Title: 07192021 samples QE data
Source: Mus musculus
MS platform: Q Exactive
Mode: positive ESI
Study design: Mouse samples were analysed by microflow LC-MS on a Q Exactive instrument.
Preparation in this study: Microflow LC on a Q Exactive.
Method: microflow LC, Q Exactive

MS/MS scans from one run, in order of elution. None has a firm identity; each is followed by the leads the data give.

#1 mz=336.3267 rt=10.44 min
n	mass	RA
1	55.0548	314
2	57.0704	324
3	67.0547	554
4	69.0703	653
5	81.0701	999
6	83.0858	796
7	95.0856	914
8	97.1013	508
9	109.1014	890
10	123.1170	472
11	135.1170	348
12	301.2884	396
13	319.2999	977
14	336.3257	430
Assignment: Tentatively the lipid FA 22:2 amide (C22H41NO, [M+H]+).
Peaks: 336.3257: C22H42NO+ precursor; 319.2999: C22H39O+; 301.2884: C22H37+; 135.1170: C10H15+; 123.1170: C9H15+; 109.1014: C8H13+; 97.1013: C7H13+; 95.0856: C7H11+; 83.0858: C6H11+; 81.0701: C6H9+; 69.0703: C5H9+; 67.0547: C5H7+; 57.0704: C4H9+; 55.0548: C4H7+

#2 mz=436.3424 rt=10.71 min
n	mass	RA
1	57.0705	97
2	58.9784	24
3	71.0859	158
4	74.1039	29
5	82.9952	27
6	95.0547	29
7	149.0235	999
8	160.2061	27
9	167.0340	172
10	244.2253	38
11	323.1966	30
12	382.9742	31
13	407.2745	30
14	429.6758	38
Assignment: C26H46NO4+; most likely C26H42O4 as [M+NH4]+. No structure assigned. Likely class: Benzene and substituted derivatives.
Peaks: 167.0340: C8H7O4+; 149.0235: C8H5O3+; 71.0859: C5H11+; 57.0705: C4H9+
Candidates for C26H42O4 [M+NH4]+, with the chance of each: Dinonyl phthalate, CCCCCCCCCOC(=O)c1ccccc1C(=O)OCCCCCCCCC (0.11); Octyl decyl phthalate, CCCCCCCCCCOC(=O)c1ccccc1C(=O)OCCCCCCCC (0.05); 1-O-heptyl 2-O-undecyl benzene-1,2-dicarboxylate, CCCCCCCCCCCOC(=O)c1ccccc1C(=O)OCCCCCCC (0.04); bis(2-ethylheptyl) benzene-1,2-dicarboxylate, CCCCCC(CC)COC(=O)c1ccccc1C(=O)OCC(CC)CCCCC (0.03); not listed (0.77)

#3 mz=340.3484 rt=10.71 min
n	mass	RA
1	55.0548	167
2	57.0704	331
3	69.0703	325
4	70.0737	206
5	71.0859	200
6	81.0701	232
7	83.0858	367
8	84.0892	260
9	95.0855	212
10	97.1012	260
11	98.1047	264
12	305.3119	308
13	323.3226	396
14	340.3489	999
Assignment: Mass differences fit NH3 to 323.3226, H2O + NH3 to 305.3119.
